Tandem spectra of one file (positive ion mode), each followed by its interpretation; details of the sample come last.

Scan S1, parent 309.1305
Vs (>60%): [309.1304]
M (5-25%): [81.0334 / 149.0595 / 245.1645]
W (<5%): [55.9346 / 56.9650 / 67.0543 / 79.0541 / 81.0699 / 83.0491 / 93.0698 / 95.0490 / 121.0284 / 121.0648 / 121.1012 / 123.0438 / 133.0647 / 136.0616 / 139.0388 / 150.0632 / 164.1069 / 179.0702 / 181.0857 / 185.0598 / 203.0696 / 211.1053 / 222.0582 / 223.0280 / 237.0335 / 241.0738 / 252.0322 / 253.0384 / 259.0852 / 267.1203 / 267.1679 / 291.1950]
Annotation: C14H22NaO6+; most likely C14H22O6 as [M+Na]+. No structure assigned. This scan alone may not settle the call. (p = 0.81). RT 2.0 min.

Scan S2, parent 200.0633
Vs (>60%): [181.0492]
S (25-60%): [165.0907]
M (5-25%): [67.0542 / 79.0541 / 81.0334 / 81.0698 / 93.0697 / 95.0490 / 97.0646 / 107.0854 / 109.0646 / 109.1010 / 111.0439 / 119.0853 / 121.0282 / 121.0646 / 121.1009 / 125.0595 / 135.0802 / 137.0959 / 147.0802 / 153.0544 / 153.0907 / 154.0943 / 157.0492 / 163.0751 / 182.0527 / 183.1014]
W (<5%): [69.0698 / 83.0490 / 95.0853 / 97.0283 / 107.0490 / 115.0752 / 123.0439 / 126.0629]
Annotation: C9H11O5+; most likely C9H10O5 as [M+H]+. No structure assigned. What was isolated is the M+1 isotope of that ion. (p = 0.85). RT 2.0 min.

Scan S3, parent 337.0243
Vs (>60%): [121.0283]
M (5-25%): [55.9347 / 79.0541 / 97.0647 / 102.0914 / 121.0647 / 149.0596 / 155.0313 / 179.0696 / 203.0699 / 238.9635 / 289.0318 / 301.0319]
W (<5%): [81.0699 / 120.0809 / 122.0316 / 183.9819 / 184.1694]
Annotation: Likely iron adduct ion: FeC13H15NO6+. This scan alone may not settle the call. (p = 0.79). RT 2.0 min.

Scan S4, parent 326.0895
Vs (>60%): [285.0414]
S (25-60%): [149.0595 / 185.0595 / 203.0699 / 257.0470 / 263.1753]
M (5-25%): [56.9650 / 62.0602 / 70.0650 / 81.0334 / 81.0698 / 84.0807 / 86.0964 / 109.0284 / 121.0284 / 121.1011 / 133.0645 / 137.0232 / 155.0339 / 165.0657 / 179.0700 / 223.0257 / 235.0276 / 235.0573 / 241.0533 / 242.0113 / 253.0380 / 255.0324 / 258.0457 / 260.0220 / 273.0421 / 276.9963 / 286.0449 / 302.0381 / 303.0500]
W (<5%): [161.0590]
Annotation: Neutral losses: C3H9NO2 to 235.0276. By mass alone: 155.0339 C7H7O4+, 121.1011 C9H13+, 86.0964 C5H12N+, 84.0807 C5H10N+, 81.0334 C5H5O+. RT 2.0 min.

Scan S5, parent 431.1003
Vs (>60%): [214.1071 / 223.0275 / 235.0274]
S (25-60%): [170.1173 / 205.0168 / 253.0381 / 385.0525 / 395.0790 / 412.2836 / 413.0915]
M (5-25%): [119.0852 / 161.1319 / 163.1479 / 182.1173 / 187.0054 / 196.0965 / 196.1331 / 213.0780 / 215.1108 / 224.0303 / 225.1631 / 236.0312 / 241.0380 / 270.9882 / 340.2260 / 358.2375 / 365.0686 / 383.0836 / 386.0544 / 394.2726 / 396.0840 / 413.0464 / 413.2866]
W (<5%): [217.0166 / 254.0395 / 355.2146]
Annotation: Neutral losses: 2 H2O to 395.0790. By mass alone: 170.1173 C9H16NO2+, 163.1479 C12H19+, 161.1319 C12H17+, 119.0852 C9H11+. RT 2.0 min.

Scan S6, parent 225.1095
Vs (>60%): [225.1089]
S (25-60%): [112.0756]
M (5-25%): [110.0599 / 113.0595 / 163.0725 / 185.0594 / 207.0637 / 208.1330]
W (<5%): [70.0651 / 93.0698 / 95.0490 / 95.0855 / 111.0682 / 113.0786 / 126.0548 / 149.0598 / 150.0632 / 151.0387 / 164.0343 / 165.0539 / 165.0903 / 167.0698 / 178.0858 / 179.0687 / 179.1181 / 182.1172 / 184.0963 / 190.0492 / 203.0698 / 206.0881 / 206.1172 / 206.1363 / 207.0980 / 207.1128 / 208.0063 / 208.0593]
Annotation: Tentative composition C10H18NaO4+. This scan alone may not settle the call. RT 2.0 min.

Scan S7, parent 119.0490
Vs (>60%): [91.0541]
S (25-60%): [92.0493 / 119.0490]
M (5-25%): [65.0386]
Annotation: Neutral losses: CO to 91.0541. Composition C8H7O+; not identified further. (p = 0.99). RT 2.0 min.
Chance of each structure for C8H8O2 [M+H-H2O]+: Phenylacetic acid, O=C(O)Cc1ccccc1 0.30 | other 0.70

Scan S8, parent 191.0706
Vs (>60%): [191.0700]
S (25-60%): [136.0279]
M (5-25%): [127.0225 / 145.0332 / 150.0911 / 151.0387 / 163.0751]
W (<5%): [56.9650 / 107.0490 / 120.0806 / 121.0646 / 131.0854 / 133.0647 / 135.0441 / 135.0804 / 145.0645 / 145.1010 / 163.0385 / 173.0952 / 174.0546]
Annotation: Likely calcium adduct ion: CaC5H15N2O3+. (p = 0.51). RT 2.0 min.

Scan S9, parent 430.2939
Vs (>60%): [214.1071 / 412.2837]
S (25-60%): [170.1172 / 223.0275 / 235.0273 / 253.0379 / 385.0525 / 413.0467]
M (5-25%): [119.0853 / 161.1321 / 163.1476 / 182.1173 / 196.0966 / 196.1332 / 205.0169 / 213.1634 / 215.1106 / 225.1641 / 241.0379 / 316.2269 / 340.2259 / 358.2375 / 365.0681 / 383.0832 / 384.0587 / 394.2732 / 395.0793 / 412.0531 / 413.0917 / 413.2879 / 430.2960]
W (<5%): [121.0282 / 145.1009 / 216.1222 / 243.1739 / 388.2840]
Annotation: Neutral losses: H2O to 412.2837, 2 H2O to 394.2732. Composition C26H40NO4+; not identified further. RT 2.0 min.

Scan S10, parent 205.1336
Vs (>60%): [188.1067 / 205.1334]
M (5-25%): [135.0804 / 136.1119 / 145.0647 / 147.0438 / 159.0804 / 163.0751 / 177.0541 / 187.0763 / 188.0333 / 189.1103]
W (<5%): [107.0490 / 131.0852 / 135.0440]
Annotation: Neutral losses: NH3 to 188.1067. Tentative composition C12H17N2O+. (p = 0.79). RT 2.0 min.

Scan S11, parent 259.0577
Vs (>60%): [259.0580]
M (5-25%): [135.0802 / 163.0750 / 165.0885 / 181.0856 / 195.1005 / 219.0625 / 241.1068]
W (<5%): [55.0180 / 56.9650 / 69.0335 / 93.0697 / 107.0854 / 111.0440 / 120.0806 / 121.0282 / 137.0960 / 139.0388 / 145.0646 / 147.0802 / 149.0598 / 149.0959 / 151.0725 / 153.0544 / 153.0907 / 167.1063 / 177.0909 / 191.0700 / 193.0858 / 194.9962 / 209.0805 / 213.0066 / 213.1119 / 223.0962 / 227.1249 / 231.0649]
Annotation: By mass alone: 153.0544 C8H9O3+, 135.0802 C9H11O+, 107.0854 C8H11+, 69.0335 C4H5O+, 55.0180 C3H3O+. RT 2.0 min.

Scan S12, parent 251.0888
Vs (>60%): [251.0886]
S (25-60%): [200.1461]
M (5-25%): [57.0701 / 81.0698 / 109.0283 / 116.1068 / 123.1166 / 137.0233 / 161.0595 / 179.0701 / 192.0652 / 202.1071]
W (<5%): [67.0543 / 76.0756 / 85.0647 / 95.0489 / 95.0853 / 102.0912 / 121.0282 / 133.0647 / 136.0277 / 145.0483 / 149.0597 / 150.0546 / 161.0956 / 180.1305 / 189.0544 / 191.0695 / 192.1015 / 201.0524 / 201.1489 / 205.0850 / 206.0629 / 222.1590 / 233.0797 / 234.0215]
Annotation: Composition C11H16NaO5+; not identified further. This scan alone may not settle the call. RT 2.1 min.

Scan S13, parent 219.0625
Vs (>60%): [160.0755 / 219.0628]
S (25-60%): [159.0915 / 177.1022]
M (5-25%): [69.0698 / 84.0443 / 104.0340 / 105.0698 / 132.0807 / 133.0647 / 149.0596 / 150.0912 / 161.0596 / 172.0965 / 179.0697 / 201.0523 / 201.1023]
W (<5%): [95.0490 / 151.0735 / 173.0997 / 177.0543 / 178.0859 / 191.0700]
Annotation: Neutral losses: H2O to 201.0523. Tentative composition C10H12NaO4+. RT 2.1 min.

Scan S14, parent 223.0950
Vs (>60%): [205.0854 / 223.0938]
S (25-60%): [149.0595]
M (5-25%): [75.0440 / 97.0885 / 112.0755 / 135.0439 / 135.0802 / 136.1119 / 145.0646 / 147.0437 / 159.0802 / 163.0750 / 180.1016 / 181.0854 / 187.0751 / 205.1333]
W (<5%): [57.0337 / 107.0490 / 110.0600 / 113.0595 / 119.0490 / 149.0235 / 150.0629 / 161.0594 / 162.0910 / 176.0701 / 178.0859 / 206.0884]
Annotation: Neutral losses: H2O to 205.0854, 2 H2O to 187.0751, C2H2O to 181.0854, CH2O2 + H2O to 159.0802. By mass alone: 135.0802 C9H11O+, 113.0595 C6H9O2+, 112.0755 C6H10NO+, 107.0490 C7H7O+, 75.0440 C3H7O2+. RT 2.1 min.

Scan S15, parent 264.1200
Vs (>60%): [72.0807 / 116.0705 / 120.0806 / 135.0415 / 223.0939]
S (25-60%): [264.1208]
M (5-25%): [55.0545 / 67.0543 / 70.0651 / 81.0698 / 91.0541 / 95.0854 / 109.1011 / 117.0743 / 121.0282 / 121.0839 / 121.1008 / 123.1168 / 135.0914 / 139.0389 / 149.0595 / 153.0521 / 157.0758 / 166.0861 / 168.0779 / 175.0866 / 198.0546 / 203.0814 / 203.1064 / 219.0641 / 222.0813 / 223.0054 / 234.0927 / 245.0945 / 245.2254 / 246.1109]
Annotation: C12H19NNaO4+; most likely C12H19NO4 as [M+Na]+. No structure assigned. This scan alone may not settle the call. (p = 0.72). RT 2.1 min.

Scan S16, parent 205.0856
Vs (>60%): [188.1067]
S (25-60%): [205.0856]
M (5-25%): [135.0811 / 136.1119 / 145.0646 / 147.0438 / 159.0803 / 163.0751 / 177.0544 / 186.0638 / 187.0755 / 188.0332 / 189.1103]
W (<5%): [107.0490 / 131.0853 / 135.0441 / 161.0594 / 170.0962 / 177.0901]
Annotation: Neutral losses: H2O to 187.0755, C2H2O to 163.0751, CH2O2 to 159.0803, C2H4O2 to 145.0646. Composition C12H13O3+; not identified further. RT 2.1 min.

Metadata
MS platform: Q Exactive
This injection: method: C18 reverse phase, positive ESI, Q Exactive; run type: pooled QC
Dataset: Chemical and Genetic Fungal Diversity
